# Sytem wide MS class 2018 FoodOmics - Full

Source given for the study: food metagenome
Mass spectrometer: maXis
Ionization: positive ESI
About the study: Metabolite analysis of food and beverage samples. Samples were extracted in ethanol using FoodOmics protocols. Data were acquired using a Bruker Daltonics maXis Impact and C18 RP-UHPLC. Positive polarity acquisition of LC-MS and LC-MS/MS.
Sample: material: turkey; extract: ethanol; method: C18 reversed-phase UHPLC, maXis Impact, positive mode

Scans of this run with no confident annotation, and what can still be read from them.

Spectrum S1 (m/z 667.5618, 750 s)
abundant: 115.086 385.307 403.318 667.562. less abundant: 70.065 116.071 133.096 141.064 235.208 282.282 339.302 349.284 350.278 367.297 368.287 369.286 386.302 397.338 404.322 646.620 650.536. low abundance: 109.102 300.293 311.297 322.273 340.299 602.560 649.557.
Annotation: Precursor loses NH3 to 650.536. Low-mass fragments fit 116.071 C5H10NO2+, 115.086 C5H11N2O+, 70.065 C4H8N+.

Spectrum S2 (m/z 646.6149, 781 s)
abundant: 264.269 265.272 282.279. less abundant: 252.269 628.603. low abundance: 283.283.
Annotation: A weak lead: Cer 42:3;O2, C42H79NO3, [M+H]+.

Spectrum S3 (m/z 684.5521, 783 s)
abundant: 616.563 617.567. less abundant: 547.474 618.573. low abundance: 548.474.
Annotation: Reads as inorganic or metal-containing ion.

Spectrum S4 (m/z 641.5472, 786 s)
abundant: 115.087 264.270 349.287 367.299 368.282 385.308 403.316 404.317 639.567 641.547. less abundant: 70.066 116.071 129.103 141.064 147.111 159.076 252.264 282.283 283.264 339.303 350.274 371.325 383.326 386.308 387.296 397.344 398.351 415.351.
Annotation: Low-mass fragments fit 147.111 C6H15N2O2+, 129.103 C6H13N2O+, 115.087 C5H11N2O+.

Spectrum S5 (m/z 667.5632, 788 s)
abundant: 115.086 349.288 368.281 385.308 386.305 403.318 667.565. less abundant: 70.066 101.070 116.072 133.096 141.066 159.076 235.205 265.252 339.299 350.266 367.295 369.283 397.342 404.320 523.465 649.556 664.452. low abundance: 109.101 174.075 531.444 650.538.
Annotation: Low-mass fragments fit 115.086 C5H11N2O+, 109.101 C8H13+, 101.070 C4H9N2O+, 70.066 C4H8N+.

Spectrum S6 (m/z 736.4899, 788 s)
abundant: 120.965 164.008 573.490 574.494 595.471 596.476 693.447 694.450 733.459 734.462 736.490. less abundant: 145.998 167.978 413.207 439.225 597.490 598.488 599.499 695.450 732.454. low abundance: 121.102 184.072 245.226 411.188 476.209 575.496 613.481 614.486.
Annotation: Likely formula C39H72NO8P ([M+Na]+, ion C39H72NNaO8P+).

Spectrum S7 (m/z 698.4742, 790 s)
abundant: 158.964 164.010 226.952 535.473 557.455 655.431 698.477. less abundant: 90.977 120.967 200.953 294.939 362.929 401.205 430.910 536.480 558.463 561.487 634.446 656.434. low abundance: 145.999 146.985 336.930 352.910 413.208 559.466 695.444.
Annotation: Composition C36H70NNaO8P+; not identified further. Class: Glycerophospholipids. This ion alone may not settle the call.

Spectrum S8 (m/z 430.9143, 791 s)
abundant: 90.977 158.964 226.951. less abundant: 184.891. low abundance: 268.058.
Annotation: Reads as salt cluster ion (C6H6O12Na7+).

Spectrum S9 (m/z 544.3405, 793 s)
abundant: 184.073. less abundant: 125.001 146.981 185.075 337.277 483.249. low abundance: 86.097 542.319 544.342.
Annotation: Probably LPC 20:4, C28H50NO7P, as [M+H]+.

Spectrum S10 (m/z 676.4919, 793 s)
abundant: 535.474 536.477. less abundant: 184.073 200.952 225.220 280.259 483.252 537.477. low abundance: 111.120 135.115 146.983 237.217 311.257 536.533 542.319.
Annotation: Composition C36H71NO8P+; not identified further.
